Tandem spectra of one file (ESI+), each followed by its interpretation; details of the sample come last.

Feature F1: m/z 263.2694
132.1386 | 100 "C7H18NO+"
Assignment: Ion formula probably C14H35N2O2+. Observed at 1633 s.

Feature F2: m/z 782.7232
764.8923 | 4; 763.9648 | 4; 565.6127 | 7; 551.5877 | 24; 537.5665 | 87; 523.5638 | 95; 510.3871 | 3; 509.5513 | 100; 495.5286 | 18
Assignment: Ion formula probably C48H96NO6+. Observed at 1639 s.

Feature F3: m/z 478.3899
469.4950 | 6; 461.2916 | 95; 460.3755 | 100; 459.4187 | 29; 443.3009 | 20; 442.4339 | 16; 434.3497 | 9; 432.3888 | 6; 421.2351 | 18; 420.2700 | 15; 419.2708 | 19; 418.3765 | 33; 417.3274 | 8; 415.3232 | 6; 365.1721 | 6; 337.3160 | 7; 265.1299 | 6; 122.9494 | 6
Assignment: Ion formula probably C29H52NO4+. Observed at 1641 s.

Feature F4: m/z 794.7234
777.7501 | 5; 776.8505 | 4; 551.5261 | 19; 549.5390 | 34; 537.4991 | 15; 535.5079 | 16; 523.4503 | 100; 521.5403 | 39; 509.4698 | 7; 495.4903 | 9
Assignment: Ion formula probably C49H96NO6+. Much of the strong signal is not assigned to this ion. Observed at 1643 s.

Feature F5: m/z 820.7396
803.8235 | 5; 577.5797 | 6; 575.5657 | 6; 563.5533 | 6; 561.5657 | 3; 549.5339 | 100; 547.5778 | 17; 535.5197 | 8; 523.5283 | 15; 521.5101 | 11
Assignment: Composition C51H98NO6+; not identified further. A better scan would help confirm this. Observed at 1646 s.

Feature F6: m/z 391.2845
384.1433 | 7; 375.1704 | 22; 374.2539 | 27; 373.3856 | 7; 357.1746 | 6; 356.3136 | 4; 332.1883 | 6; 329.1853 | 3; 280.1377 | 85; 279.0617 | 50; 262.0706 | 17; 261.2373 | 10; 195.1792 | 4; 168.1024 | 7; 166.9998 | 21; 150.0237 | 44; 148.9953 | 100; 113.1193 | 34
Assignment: Composition C24H39O4+; not identified further. A better scan would help confirm this. Much of the strong signal is not assigned to this ion. Observed at 1647 s.

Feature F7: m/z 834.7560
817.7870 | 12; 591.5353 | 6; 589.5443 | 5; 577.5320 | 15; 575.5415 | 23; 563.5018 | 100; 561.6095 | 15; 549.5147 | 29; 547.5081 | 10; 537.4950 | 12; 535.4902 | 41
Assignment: Composition C52H100NO6+; not identified further. Observed at 1648 s.

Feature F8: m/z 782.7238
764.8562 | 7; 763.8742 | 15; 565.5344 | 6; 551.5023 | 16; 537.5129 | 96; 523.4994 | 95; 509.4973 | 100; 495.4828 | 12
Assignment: Ion formula probably C48H96NO6+. A better scan would help confirm this. Observed at 1650 s.

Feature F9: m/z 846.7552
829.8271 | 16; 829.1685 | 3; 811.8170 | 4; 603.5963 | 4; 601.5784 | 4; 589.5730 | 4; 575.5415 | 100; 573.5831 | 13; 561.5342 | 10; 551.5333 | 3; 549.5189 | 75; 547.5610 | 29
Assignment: Composition C53H100NO6+; not identified further. A better scan would help confirm this. Observed at 1650 s.

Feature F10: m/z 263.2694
132.1386 | 100 "C7H18NO+"
Assignment: Ion formula probably C14H35N2O2+. Observed at 1652 s.

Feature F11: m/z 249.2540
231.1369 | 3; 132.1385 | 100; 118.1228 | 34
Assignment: Low-mass fragments fit 132.1385 C7H18NO+, 118.1228 C6H16NO+. Observed at 1653 s.

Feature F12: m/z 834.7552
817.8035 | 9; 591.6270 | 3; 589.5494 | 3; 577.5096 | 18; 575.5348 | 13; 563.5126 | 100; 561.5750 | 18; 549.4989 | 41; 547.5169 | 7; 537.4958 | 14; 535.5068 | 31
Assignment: Composition C52H100NO6+; not identified further. A better scan would help confirm this. Observed at 1656 s.

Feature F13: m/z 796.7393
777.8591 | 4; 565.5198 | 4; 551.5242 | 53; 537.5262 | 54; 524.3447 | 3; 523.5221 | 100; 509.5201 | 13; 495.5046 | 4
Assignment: Ion formula probably C49H98NO6+. A better scan would help confirm this. Observed at 1660 s.

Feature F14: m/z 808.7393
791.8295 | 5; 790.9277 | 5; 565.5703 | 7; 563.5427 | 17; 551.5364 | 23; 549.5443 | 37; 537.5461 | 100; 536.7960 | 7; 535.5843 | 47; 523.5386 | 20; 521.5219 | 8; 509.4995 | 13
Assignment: Ion formula probably C50H98NO6+. Observed at 1660 s.

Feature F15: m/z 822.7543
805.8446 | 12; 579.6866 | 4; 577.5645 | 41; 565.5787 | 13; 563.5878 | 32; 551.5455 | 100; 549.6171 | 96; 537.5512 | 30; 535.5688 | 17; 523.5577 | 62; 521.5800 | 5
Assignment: Ion formula probably C51H100NO6+. A better scan would help confirm this. Observed at 1664 s.

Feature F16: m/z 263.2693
132.1385 | 100 "C7H18NO+"
Assignment: Ion formula probably C14H35N2O2+. Observed at 1664 s.

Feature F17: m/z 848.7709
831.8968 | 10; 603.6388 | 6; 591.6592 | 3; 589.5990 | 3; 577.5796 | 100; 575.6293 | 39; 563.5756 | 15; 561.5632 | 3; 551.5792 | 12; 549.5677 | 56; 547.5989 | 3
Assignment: Composition C53H102NO6+; not identified further. A better scan would help confirm this. Observed at 1670 s.

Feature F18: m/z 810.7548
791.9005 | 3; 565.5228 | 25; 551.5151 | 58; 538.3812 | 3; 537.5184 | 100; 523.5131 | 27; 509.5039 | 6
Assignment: Ion formula probably C50H100NO6+. Observed at 1671 s.

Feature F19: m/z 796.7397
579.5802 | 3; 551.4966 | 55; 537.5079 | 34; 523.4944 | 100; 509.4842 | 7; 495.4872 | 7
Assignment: Ion formula probably C49H98NO6+. Observed at 1672 s.

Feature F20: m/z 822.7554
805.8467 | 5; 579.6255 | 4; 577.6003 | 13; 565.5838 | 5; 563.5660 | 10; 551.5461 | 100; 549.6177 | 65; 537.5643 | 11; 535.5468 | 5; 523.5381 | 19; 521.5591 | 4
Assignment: Ion formula probably C51H100NO6+. A better scan would help confirm this. Observed at 1674 s.

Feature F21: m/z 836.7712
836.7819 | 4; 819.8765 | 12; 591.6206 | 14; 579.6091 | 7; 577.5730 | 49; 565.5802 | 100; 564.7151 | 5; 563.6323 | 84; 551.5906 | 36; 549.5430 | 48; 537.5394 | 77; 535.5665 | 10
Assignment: Ion formula probably C52H102NO6+. A better scan would help confirm this. Observed at 1675 s.

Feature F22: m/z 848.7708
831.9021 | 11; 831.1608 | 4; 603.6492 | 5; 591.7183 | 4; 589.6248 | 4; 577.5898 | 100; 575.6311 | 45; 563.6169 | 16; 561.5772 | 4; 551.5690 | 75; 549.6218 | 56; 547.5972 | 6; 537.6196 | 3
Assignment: Ion formula probably C53H102NO6+. Observed at 1681 s.

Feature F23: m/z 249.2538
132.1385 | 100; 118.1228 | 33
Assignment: Low-mass fragments fit 132.1385 C7H18NO+, 118.1228 C6H16NO+. Observed at 1681 s.

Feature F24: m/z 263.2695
132.1385 | 100 "C7H18NO+"
Assignment: Ion formula probably C14H35N2O2+. Observed at 1684 s.

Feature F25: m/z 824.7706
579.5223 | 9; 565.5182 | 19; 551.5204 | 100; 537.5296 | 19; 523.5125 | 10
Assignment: Ion formula probably C51H102NO6+. Observed at 1691 s.

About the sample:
MS platform: LTQ Velos ETD
Study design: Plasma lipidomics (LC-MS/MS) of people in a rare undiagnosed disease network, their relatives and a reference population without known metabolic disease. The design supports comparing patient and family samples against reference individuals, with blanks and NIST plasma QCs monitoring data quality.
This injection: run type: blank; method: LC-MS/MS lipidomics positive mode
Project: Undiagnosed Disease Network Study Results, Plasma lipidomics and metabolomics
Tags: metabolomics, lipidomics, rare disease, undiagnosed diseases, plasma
